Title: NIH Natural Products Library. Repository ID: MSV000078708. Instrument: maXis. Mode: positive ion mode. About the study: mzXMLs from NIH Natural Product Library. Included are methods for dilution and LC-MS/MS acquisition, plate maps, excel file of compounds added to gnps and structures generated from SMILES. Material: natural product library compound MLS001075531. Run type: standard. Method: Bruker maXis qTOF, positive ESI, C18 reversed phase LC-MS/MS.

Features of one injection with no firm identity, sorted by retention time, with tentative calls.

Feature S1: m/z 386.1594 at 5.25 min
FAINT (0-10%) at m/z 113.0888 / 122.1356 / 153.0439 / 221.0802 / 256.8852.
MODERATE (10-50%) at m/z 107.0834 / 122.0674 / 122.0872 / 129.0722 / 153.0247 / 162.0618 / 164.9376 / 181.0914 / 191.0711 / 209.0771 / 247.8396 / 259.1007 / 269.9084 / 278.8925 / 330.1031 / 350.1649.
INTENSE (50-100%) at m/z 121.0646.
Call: Ion C21H24NO6+, likely [M+H]+ of C21H23NO6; structure open. Some main peaks are unassigned, so the spectrum may be mixed.

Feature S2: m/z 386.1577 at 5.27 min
FAINT (0-10%) at m/z 159.1197.
MODERATE (10-50%) at m/z 120.0942 / 122.0686 / 123.0678 / 153.0172 [C7H5O4+] / 154.0206 / 167.8104 / 175.0178 / 176.0462 / 191.0628 / 210.8958 / 329.8825 / 330.1103 / 331.1205 [C18H19O6+].
INTENSE (50-100%) at m/z 121.0649 [C8H9O+] / 209.0851.
Call: [M+H]+ of C21H23NO6; a weak lead is COc1cccc(CNC(=O)COc2cc(O)c3c(c2)OC(C)(C)CC3=O)c1 or something close to it. (p = 0.53).
Candidates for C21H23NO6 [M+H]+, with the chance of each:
  COc1cccc(CNC(=O)COc2cc(O)c3c(c2)OC(C)(C)CC3=O)c1: 11%
  COc1ccc(CNC(=O)COc2cc(O)c3c(c2)OC(C)(C)CC3=O)cc1: 4%
  not listed: 85%

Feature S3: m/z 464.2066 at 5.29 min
MODERATE (10-50%) at m/z 96.0453 [C5H6NO+] / 98.9341 / 111.0451 [C6H7O2+] / 140.9637 / 159.1084 / 160.0874 / 177.0671 / 187.0962 [C9H15O4+] / 191.0767 / 195.0757 / 201.1208 / 209.1076 / 210.0700 / 222.0758 [C11H12NO4+] / 223.0973 [C12H15O4+] / 226.0142 / 228.9893 / 251.0965 / 264.3266 / 281.1019 [C14H17O6+] / 303.0987 / 307.1002 [C19H15O4+] / 322.1062 [C19H16NO4+] / 324.1223 [C19H18NO4+] / 324.8160 / 325.1185 / 326.1230 / 335.1853 / 337.1178 / 389.9508 / 409.1653 [C24H25O6+] / 418.1234 / 419.1891 [C26H27O5+].
INTENSE (50-100%) at m/z 267.0992 [C17H15O3+] / 279.1015 [C18H15O3+] / 418.2029 [C26H28NO4+].
Call: Ion formula probably C27H30NO6+. (p = 0.59).
Candidates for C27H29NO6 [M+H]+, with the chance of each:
  CCc1cc2c(-c3ccccc3)cc(=O)oc2cc1OCC(=O)NCC1CCC(C(=O)O)CC1: 30%
  Cc1c(Cc2ccccc2)c(=O)oc2cc(OCC(=O)NCC3CCC(C(=O)O)CC3)ccc12: 11%
  Cc1c(OC(C)C(=O)NCC2CCC(C(=O)O)CC2)ccc2c(-c3ccccc3)cc(=O)oc12: 4%
  not listed: 55%

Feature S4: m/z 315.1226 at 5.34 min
FAINT (0-10%) at m/z 109.1010 [C8H13+] / 116.0694 / 128.0613 / 133.9152 / 140.0012 / 144.0979 / 154.0824 / 158.0773 / 160.0916 / 166.0823 / 169.1021 [C13H13+] / 170.0688 / 170.1052 / 183.0783 / 185.0984 [C13H13O+] / 194.9117 / 197.0936 / 211.1098 [C15H15O+] / 212.0420 / 213.1028 / 229.1091 / 257.1035.
MODERATE (10-50%) at m/z 143.0840 / 156.0890 / 184.0857 / 199.1163 / 200.1200 / 212.0819 / 226.0987 / 228.1095 / 241.1208 [C16H17O2+] / 255.1553 / 256.1031 / 269.1091.
INTENSE (50-100%) at m/z 227.1077 [C15H15O2+] / 255.1017 [C16H15O3+ (*Cc1c(C)c2cc3c(C)c(C)oc3c(C)c2oc1=O)].
Call: Likely Cc1oc2c(C)c3oc(=O)c(CCC(=O)O)c(C)c3cc2c1C (C18H18O5, [M+H]+). (p = 0.71).
Candidates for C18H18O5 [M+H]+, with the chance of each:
  Cc1oc2c(C)c3oc(=O)c(CCC(=O)O)c(C)c3cc2c1C: 71%
  not listed: 29%

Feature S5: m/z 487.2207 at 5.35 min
FAINT (0-10%) at m/z 254.0858.
MODERATE (10-50%) at m/z 111.0199 [C4H3N2O2+] / 149.0253 [C8H5O3+] / 172.9700 / 184.0957 [C9H14NO3+] / 191.1179 [C11H15N2O+] / 209.9114 / 227.1157 / 228.0926 / 235.1350 [C14H19O3+] / 243.8825 / 255.0162 / 256.1107 [C19H14N+] / 257.1183 [C16H17O3+] / 258.0830 / 264.2975 / 267.8394 / 269.1086 [C19H13N2+] / 297.1116 [C18H17O4+] / 298.9135 / 320.9036 / 335.0067 / 338.0957 / 368.8858 / 374.8309 / 383.1654 / 445.3274.
INTENSE (50-100%) at m/z 255.1025 [C16H15O3+] / 298.1153.
Call: Ion formula probably C29H31N2O5+. (p = 0.81)

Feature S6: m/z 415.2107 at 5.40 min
FAINT (0-10%) at m/z 102.9371 / 107.1102 / 115.0509 / 117.0685 / 118.0721 / 120.9770 [C2HO6+] / 121.0142 [C3H5O5+] / 150.1206 / 172.1203 / 241.8167 / 315.0509.
MODERATE (10-50%) at m/z 107.0808 / 108.0867 / 114.0518 / 120.0900 / 133.0638 / 135.0788 [C7H12NaO+] / 147.9411 / 166.0899.
INTENSE (50-100%) at m/z 119.0861 [C9H11+].
Call: [M+Na]+ of C22H32O6; a weak lead is CC(=O)OCC(=CC(=O)O)CCC1C(C=O)=CC(O)C2C(C)(C)CCCC12C or something close to it. This scan alone may not settle the call. (p = 0.54).
Candidates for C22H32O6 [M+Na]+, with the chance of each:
  CC(=O)OCC(=CC(=O)O)CCC1C(C=O)=CC(O)C2C(C)(C)CCCC12C: 36%
  not listed: 64%

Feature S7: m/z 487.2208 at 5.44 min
FAINT (0-10%) at m/z 131.0083 [C3H3N2O4+] / 324.2207.
MODERATE (10-50%) at m/z 132.0675 [C5H10NO3+] / 214.9326 / 256.9236 / 257.0097 / 269.1062 [C19H13N2+] / 284.9512 / 287.1190 [C19H15N2O+] / 298.1208 / 315.1923 / 319.9664 / 324.8553 / 325.1245 [C23H17O2+] / 335.1852 / 360.0439 / 365.1566 [C26H21O2+].
INTENSE (50-100%) at m/z 255.1014 [C16H15O3+] / 256.1151 [C19H14N+] / 297.1094 [C18H17O4+].
Call: Ion formula C29H31N2O5+; adduct and structure open. This scan alone may not settle the call. (p = 0.93)

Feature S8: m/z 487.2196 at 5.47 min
MODERATE (10-50%) at m/z 179.0749 / 189.9941 / 202.9993 / 203.0617 / 226.0979 / 235.8924 / 248.0590 / 255.9164 / 256.1011 / 256.3177 / 269.1112 / 297.1184 / 297.9919 / 298.1104 [C17H16NO4+] / 316.0975 [C20H14NO3+] / 318.7748 / 319.0485 / 325.0526 / 374.8347 / 383.1730 / 392.8409 / 445.1425 / 471.2777.
INTENSE (50-100%) at m/z 255.1015 [C16H15O3+].
Call: Ion formula C29H31N2O5+; adduct and structure open. This scan alone may not settle the call. (p = 0.93)

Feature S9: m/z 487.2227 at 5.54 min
FAINT (0-10%) at m/z 284.9815 / 326.7451.
MODERATE (10-50%) at m/z 184.9446 / 191.8505 / 227.0957 / 247.8209 / 256.1095 / 258.1150 [C15H16NO3+] / 269.1125 [C12H17N2O5+] / 298.1088 [C17H16NO4+] / 309.1720 [C17H25O5+] / 480.1640.
INTENSE (50-100%) at m/z 255.1020 [C16H15O3+] / 297.1146 [C18H17O4+] / 427.0961.
Call: [M+H]+ of C29H30N2O5; best candidate, uncertain: Cc1oc2c(C)c3oc(=O)c(CCC(=O)N4CC5CC(C4)c4cccc(=O)n4C5)c(C)c3cc2c1C. (p = 0.57).
Candidates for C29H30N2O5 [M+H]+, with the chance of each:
  Cc1oc2c(C)c3oc(=O)c(CCC(=O)N4CC5CC(C4)c4cccc(=O)n4C5)c(C)c3cc2c1C: 57%
  COc1ccc2[nH]cc(CCNC(=O)CCc3c(C)c4cc5c(C)c(C)oc5c(C)c4oc3=O)c2c1: 3%
  not listed: 40%

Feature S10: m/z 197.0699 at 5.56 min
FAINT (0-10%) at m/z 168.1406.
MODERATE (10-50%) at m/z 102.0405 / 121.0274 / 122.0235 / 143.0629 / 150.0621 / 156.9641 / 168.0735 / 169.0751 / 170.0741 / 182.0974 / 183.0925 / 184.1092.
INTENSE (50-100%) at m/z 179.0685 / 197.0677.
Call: Mass differences fit CO to 169.0751.

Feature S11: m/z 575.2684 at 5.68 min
FAINT (0-10%) at m/z 171.1006 / 172.1063 / 290.1472.
MODERATE (10-50%) at m/z 289.1429.
INTENSE (50-100%) at m/z 170.0965 [C12H12N+] / 288.1395 [C20H18NO+].
Call: [2M+H]+ of C20H17NO; best candidate, uncertain: Acetamide, N,N,2-triphenyl-, O=C(Cc1ccccc1)N(c1ccccc1)c1ccccc1. This ion alone may not settle the call. (p = 0.66)

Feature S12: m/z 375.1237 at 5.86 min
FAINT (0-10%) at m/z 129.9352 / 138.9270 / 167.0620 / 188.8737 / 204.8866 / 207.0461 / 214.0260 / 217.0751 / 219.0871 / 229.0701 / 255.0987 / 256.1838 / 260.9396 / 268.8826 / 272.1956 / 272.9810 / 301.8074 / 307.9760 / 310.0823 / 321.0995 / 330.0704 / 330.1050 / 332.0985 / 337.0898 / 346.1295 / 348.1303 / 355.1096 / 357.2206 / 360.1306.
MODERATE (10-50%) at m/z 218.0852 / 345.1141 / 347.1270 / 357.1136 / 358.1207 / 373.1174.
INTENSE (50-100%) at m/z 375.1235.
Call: Mass differences fit H2O to 357.1136, CH2O to 345.1141, CH3NO to 330.1050, C2H7N to 330.0704.

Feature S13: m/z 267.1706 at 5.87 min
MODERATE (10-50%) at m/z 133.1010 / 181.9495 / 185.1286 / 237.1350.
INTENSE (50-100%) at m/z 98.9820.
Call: Ion formula C12H28O4P+; adduct and structure open. This scan alone may not settle the call. Some main peaks are unassigned, so the spectrum may be mixed.

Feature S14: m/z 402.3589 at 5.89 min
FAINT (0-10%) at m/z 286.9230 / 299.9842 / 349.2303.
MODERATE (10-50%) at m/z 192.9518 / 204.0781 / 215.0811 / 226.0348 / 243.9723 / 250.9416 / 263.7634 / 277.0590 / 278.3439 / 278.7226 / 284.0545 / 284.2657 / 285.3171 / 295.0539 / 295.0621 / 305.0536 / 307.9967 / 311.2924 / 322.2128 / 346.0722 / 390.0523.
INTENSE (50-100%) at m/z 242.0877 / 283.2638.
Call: Ion formula probably C23H48NO4+. This scan alone may not settle the call. Some main peaks are unassigned, so the spectrum may be mixed.

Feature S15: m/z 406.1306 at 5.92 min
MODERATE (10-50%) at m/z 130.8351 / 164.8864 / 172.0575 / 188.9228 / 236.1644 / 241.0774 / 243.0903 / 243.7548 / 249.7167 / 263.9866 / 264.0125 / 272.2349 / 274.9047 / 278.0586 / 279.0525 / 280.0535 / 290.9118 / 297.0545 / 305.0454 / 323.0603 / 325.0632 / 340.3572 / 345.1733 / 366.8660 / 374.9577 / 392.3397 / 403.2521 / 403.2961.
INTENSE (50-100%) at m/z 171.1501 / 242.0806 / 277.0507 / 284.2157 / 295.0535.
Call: Ion formula probably C23H21ClN3O2+. Some main peaks are unassigned, so the spectrum may be mixed.
